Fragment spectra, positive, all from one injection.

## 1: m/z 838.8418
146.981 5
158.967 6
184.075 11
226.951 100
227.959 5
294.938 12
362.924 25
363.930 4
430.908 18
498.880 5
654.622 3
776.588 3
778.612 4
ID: Probably not a sample metabolite as such: salt cluster ion, C12H8O20F6Na11+. Eluted at 736 s.

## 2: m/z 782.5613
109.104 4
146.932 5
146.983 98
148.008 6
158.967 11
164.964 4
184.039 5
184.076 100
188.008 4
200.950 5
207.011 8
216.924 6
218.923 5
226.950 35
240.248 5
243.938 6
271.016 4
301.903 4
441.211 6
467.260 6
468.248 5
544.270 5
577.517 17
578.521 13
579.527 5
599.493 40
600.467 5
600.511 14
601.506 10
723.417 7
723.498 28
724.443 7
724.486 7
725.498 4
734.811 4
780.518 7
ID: Tentative composition C42H82NNaO8P+. Eluted at 731 s.
Assigned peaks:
- 184.039 C11H6NO2+
- 184.076 C12H10NO+
- 188.008 C4H8NNaO4P+
- 468.248 C22H40NNaO6P+
- 600.467 C32H68NNaO5P+ (C10H14O3 lost)
- 723.498 C39H73NaO8P+ (C3H9N lost)
- 724.486 C38H72NNaO8P+ (C4H10 lost)

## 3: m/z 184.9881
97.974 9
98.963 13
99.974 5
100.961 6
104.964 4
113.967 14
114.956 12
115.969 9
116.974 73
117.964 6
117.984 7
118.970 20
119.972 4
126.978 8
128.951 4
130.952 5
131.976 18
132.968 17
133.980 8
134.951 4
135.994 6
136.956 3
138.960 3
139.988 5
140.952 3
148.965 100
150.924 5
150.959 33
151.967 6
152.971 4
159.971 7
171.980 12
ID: Reads as inorganic or metal-containing ion. Eluted at 741 s.

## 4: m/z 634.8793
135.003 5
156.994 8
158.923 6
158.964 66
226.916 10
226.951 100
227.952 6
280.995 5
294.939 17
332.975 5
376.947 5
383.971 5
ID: Reads as inorganic or metal-containing ion. Eluted at 703 s.

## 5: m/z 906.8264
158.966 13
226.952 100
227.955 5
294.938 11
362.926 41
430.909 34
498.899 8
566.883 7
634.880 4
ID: Probably not a sample metabolite as such: salt cluster ion, C13H13O26Na14+. Eluted at 733 s.

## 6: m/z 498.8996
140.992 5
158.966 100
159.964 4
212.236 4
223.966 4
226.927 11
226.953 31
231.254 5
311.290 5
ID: Reads as inorganic or metal-containing ion. Eluted at 695 s.

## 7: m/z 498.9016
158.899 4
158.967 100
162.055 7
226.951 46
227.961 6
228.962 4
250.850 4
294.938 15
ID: Reads as inorganic or metal-containing ion. Eluted at 726 s.

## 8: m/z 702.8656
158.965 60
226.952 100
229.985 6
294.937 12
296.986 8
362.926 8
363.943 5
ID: Probably not a sample metabolite as such: salt cluster ion, C7H14O21P2Na9+. This scan alone may not settle the call. Eluted at 710 s.

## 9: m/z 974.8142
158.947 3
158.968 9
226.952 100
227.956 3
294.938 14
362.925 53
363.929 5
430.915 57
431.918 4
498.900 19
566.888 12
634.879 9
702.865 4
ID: Probably not a sample metabolite as such: salt cluster ion, C14H14O28Na15+. Eluted at 733 s.

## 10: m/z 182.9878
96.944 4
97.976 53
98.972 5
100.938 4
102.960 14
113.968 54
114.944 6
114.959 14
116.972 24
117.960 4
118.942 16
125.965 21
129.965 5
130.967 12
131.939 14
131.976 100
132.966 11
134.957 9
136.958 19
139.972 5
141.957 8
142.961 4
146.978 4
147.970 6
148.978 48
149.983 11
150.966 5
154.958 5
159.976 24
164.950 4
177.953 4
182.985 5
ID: Reads as inorganic or metal-containing ion. Eluted at 748 s.

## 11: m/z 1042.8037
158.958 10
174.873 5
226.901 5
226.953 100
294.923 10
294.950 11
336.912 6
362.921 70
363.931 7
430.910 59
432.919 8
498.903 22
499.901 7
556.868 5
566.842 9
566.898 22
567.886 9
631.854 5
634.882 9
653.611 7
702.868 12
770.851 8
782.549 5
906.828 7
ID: Probably not a sample metabolite as such: salt cluster ion, C15H13O28F3Na15+. Eluted at 736 s.

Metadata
Source given for the study: animalia
MS platform: maXis
Preparation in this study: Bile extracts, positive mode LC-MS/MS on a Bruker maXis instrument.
Material: bile
Method: positive mode LC-MS/MS, maXis
Dataset: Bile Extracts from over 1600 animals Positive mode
